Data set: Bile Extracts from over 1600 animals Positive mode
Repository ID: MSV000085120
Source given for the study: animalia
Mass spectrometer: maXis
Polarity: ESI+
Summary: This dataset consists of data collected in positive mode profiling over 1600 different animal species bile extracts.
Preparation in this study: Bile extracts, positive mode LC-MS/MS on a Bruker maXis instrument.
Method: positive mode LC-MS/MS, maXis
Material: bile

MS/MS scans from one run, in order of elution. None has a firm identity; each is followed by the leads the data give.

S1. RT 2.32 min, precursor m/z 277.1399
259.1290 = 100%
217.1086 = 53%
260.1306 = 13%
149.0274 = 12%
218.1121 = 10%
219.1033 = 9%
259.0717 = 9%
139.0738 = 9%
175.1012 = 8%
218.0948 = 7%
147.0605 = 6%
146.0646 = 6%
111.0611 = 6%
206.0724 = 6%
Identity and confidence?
Precursor loses H2O to 259.1290. Candidate ion formulas, none certain: C12H25N2OS2+ (score 0.10, explains 38%). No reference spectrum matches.

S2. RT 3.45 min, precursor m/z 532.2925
335.2368 = 100% = C24H31O+ (C2H15NO7S lost)
126.0228 = 83% = C2H8NO3S+
351.2308 = 78% = C24H31O2+ (C2H15NO6S lost)
333.2208 = 61% = C24H29O+ (C2H17NO7S lost)
460.2505 = 58% = C26H38NO4S+ (H8O4 lost)
227.1407 = 52%
208.0632 = 42% = C7H14NO4S+
317.2195 = 34%
478.2571 = 33%
315.2036 = 29%
369.2409 = 29% = C24H33O3+ (C2H13NO5S lost)
334.2206 = 27%
197.1294 = 25%
476.2446 = 25%
What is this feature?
C26H46NO8S+; most likely C26H45NO8S as [M+H]+. No structure assigned. Likely class: Steroids and steroid derivatives.
Candidates for C26H45NO8S [M+H]+, with the chance of each: CC(CCC(=O)NCCS(=O)(=O)O)C1CCC2C3C(O)CC4C(O)C(O)CCC4(C)C3CC(O)C12C 0.23 | CC(CCC(=O)NCCS(=O)(=O)O)C1CCC2(O)C3C(O)CC4CC(O)CC(O)C4(C)C3CCC12C 0.09 | none of these 0.68

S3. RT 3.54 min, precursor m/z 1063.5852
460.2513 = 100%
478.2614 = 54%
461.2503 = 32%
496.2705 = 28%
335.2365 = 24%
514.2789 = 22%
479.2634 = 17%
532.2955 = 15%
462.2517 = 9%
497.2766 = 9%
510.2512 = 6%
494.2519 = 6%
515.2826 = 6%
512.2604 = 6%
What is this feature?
C52H91N2O16S2+; most likely C26H45NO8S as [2M+H]+. No structure assigned. Likely class: Steroids and steroid derivatives. This ion alone may not settle the call.

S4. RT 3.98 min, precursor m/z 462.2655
126.0220 = 100% = C2H8NO3S+
337.2528 = 94% = C24H33O+ (C2H7NO3S lost)
227.1419 = 76% = C16H19O+
462.2633 = 71% = C26H40NO4S+ precursor
208.0648 = 57% = C7H14NO4S+
209.1326 = 54% = C16H17+
319.2414 = 53% = C24H31+ (C2H9NO4S lost)
199.1477 = 47% = C15H19+
213.1639 = 35% = C16H21+
211.1492 = 34% = C16H19+
185.1324 = 28% = C14H17+
227.1770 = 28%
225.1638 = 24% = C17H21+
157.1015 = 22% = C12H13+
What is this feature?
Best ion formula, uncertain: C26H40NO4S+.

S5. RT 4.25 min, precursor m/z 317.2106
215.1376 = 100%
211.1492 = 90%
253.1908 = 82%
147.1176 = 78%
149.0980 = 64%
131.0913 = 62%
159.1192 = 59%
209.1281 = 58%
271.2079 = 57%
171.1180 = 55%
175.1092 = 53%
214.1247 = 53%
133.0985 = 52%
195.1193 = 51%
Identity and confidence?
C20H29O3+; most likely C20H28O3 as [M+H]+. No structure assigned. Some main peaks are unassigned, so the spectrum may be mixed.

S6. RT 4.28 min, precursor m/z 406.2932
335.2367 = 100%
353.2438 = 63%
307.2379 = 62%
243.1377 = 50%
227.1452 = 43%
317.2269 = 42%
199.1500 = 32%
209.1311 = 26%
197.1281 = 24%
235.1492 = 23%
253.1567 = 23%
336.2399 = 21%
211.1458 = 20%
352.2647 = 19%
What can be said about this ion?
Ion formula C24H40NO4+; adduct and structure open. This scan alone may not settle the call. Some main peaks are unassigned, so the spectrum may be mixed.

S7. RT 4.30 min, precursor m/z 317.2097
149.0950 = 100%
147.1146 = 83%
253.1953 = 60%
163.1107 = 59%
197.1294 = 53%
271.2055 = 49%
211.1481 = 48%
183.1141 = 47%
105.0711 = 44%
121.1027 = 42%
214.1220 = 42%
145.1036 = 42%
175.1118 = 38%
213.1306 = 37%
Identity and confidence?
Ion formula C20H29O3+; adduct and structure open. This scan alone may not settle the call.

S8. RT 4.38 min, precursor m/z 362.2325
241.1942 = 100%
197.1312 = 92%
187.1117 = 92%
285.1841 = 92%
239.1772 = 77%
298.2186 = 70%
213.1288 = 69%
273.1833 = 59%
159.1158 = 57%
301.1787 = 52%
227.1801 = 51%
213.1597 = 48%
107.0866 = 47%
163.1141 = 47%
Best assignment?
Best ion formula, uncertain: C21H32NO4+.

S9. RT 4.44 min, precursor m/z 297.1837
145.1027 = 100%
195.1162 = 87% = C15H15+ (C5H10O2 lost)
253.1962 = 80% = C19H25+ (CO2 lost)
197.1329 = 77% = C15H17+ (C5H8O2 lost)
209.1323 = 71% = C16H17+ (C4H8O2 lost)
236.1564 = 70% = C18H20+•
237.1617 = 46%
282.1617 = 45% = C19H22O2+•
297.1840 = 41% = C20H25O2+ precursor
251.1801 = 41% = C19H23+ (CH2O2 lost)
211.1457 = 33%
183.1147 = 30%
181.1002 = 27% = C14H13+ (C6H12O2 lost)
171.1170 = 24% = C13H15+ (C7H10O2 lost)
Identity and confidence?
Ion formula C20H25O2+; adduct and structure open.
Candidates, with the chance of each: CC(C)(O)c1ccc2c(c1)C(O)CC1C(C)(C(=O)O)CCCC21C as [M+H-2H2O]+ 0.20 | 15-Hydroxy-6-en-dehydroabietic acid, CC(C)(O)c1ccc2c(c1)C=CC1C(C)(C(=O)O)CCCC21C as [M+H-H2O]+ 0.06 | CC1=C(C(=O)O)CCC2(C)c3ccc(C(C)(C)O)cc3CCC12 as [M+H-H2O]+ 0.03 | none of these 0.71

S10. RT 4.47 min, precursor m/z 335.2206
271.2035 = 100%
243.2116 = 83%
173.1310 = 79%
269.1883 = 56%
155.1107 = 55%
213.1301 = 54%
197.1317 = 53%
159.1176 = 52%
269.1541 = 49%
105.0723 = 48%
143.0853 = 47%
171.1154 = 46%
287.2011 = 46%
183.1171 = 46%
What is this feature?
Ion formula C20H31O4+; adduct and structure open.

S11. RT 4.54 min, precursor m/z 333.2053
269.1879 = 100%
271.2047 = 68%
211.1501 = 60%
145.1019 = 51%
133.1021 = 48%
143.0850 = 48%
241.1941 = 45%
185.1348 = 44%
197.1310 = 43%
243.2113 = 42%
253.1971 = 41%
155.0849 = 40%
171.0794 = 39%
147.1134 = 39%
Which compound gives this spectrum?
C20H29O4+; most likely C20H28O4 as [M+H]+. No structure assigned.

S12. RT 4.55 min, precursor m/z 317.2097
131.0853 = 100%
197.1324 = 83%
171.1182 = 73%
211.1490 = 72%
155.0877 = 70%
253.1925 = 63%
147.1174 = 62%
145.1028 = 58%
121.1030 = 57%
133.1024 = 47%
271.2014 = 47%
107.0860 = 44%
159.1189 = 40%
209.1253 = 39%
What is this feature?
Low-mass fragments fit 147.1174 C11H15+, 131.0853 C10H11+, 107.0860 C8H11+. Formula: undetermined. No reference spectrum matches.

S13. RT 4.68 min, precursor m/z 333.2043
203.1076 = 100% = C13H15O2+ (C7H14O2 lost)
315.1906 = 29%
204.1101 = 28%
269.1906 = 25% = C19H25O+ (CH2O2 + H2O lost)
331.1887 = 23%
287.1978 = 22%
109.1018 = 20% = C8H13+
251.1777 = 19% = C19H23+ (CH6O4 lost)
171.0825 = 18%
333.2054 = 17% = C20H29O4+ precursor
159.1181 = 17%
215.1030 = 15%
227.1431 = 15% = C16H19O+ (C4H10O3 lost)
267.1741 = 14% = C19H23O+ (CH6O3 lost)
What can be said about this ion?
C20H29O4+; most likely C20H28O4 as [M+H]+. No structure assigned.

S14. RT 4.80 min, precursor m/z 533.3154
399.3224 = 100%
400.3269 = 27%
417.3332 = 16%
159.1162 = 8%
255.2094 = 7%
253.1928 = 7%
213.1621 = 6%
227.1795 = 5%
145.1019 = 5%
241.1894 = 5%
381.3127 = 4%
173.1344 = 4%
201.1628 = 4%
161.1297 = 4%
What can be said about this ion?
Ion formula C27H49O8S+; adduct and structure open. Some main peaks are unassigned, so the spectrum may be mixed.

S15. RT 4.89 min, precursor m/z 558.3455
504.3113 = 100%
379.2973 = 50% = C27H39O+ (C2H13NO6S lost)
505.3123 = 38%
145.1015 = 38% = C11H13+
253.1943 = 31% = C19H25+
502.2970 = 30%
250.1116 = 26% = C10H20NO4S+
213.1602 = 26%
126.0230 = 25% = C2H8NO3S+
227.1785 = 24% = C17H23+
377.2852 = 23%
159.1182 = 21%
171.1190 = 21% = C10H19S+
255.2059 = 21%
Identity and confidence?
[M+H]+ of C29H51NO7S; a weak lead is CC(CCCC(C)C1CCC2C3C(O)CC4CC(O)CCC4(C)C3CC(O)C12C)C(=O)NCCS(=O)(=O)O or something close to it. Likely class: Steroids and steroid derivatives.
Candidates for C29H51NO7S [M+H]+, with the chance of each: CC(CCCC(C)C1CCC2C3C(O)CC4CC(O)CCC4(C)C3CC(O)C12C)C(=O)NCCS(=O)(=O)O 0.40 | CC(CCCC(C)C1CCC2C3C(O)CC4CC(O)CC(O)C4(C)C3CCC12C)C(=O)NCCS(=O)(=O)O 0.06 | none of these 0.54

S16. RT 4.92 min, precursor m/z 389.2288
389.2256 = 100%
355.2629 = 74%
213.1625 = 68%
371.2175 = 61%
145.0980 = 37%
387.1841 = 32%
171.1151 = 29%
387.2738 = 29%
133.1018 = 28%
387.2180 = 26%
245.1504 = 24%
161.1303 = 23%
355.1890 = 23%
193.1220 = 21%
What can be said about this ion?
Precursor loses H2O to 371.2175. Low-mass fragments fit 133.1018 C10H13+. Formula: undetermined. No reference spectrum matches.

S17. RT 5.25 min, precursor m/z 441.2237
441.2220 = 100% = C24H34NaO6+ precursor
139.0009 = 11% = C4H4NaO4+
415.2003 = 1%
416.2067 = 1%
140.0102 = 1%
439.2114 = 1%
184.0708 = 1%
439.2690 = 1%
271.1696 = 1% = C18H23O2+ (C6H11NaO4 lost)
145.0998 = 1%
355.2233 = 1% = C21H32NaO3+ (C3H2O3 lost)
423.2146 = 1% = C24H32NaO5+ (H2O lost)
299.1681 = 1%
133.1044 = 1%
What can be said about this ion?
Best ion formula, uncertain: C24H34NaO6+.

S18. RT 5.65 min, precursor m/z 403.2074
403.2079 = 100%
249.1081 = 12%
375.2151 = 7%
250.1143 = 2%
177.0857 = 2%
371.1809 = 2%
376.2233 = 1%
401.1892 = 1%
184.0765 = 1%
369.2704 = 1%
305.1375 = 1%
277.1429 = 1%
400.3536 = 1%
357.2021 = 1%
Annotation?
Precursor loses CO to 375.2151, CH4O to 371.1809. Formula: undetermined. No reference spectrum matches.

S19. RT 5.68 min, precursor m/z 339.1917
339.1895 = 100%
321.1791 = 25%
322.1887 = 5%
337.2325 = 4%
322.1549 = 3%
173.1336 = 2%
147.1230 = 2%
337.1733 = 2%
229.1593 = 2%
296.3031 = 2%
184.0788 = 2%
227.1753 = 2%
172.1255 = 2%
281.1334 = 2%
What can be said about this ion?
Candidate ion formulas, none certain: C17H27N2O5+ (score 0.75, explains 56%). Top candidate: [M+H]+ of C17H26N2O5. Assuming C17H27N2O5+: assigned ions: 321.1791 C17H25N2O4+, 229.1593 C16H21O+, 227.1753 C12H23N2O2+, 173.1336 C13H17+. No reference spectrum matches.

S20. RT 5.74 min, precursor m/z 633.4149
317.2089 = 100% = C20H29O3+
318.2111 = 31%
271.2069 = 22% = C19H27O+
315.1944 = 19% = C20H27O3+
184.0738 = 13% = C9H12O4+•
253.1933 = 8% = C19H25+
201.1602 = 8%
357.2030 = 7%
316.1968 = 6%
299.1997 = 6% = C20H27O2+
197.1316 = 6% = C15H17+
167.1053 = 6%
320.2395 = 5%
321.1873 = 5%
Identity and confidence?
Best ion formula, uncertain: C40H57O6+.

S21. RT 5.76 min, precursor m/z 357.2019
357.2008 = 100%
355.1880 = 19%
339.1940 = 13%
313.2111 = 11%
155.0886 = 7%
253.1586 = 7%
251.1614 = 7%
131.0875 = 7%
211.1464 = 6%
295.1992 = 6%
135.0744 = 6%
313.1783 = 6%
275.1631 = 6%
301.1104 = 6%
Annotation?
Best ion formula, uncertain: C20H30NaO4+.

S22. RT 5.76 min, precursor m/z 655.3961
337.2328 = 100% = C18H34NaO4+
339.1894 = 72%
321.1821 = 70% = C20H26NaO2+
337.1761 = 48% = C20H26NaO3+
338.2360 = 21%
340.1912 = 17%
322.1868 = 15%
338.1786 = 12%
339.2475 = 11%
357.2000 = 8%
341.1973 = 8%
385.1972 = 4% = C21H30NaO5+
181.0837 = 4% = C8H14NaO3+
184.0743 = 4%
Best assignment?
Best ion formula, uncertain: C40H56NaO6+. This scan alone may not settle the call.

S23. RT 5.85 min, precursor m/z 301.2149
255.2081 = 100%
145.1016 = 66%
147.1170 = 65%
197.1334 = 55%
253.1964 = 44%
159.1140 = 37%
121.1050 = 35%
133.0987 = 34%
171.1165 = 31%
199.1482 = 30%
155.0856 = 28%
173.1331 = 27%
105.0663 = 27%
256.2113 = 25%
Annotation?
Ion formula C20H29O2+; adduct and structure open.

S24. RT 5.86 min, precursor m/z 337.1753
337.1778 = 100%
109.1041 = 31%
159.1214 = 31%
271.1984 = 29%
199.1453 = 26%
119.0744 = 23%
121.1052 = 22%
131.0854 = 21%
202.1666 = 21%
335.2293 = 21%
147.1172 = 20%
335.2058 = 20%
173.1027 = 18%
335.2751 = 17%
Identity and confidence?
Best ion formula, uncertain: C20H26NaO3+. This ion alone may not settle the call. Some main peaks are unassigned, so the spectrum may be mixed.

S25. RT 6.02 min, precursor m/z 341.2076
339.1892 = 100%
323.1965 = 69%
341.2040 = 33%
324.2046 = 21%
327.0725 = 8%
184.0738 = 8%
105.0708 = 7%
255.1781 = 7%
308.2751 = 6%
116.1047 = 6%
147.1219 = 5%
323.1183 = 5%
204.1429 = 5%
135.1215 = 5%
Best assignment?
Best ion formula, uncertain: C20H30NaO3+. This ion alone may not settle the call.

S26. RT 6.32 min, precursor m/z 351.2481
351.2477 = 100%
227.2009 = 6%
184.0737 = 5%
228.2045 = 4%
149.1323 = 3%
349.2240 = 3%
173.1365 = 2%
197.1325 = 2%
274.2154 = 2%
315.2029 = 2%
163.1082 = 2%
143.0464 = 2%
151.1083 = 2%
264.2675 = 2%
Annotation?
Low-mass fragments fit 149.1323 C11H17+. Formula: undetermined. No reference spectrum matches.

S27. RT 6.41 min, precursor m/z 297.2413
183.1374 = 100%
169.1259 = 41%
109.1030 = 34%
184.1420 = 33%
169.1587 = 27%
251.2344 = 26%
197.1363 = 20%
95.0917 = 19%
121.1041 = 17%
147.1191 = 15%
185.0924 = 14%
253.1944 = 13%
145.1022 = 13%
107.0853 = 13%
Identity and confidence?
Ion formula C18H33O3+; adduct and structure open. Some main peaks are unassigned, so the spectrum may be mixed.

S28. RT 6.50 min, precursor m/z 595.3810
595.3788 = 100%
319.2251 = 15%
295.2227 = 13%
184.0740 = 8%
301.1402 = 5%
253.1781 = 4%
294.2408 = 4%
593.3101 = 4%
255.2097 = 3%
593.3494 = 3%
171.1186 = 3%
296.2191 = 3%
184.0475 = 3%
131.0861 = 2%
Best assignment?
Low-mass fragments fit 131.0861 C10H11+. Formula: undetermined. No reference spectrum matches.

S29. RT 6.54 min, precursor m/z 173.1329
131.0856 = 100% = C10H11+ (C3H6 lost)
116.0633 = 15%
129.0742 = 12%
115.0521 = 8%
138.0571 = 7%
141.0726 = 6%
155.0591 = 5%
131.0507 = 5%
132.0941 = 5%
Which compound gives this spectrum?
Best ion formula, uncertain: C13H17+. Possibly formed in the source.
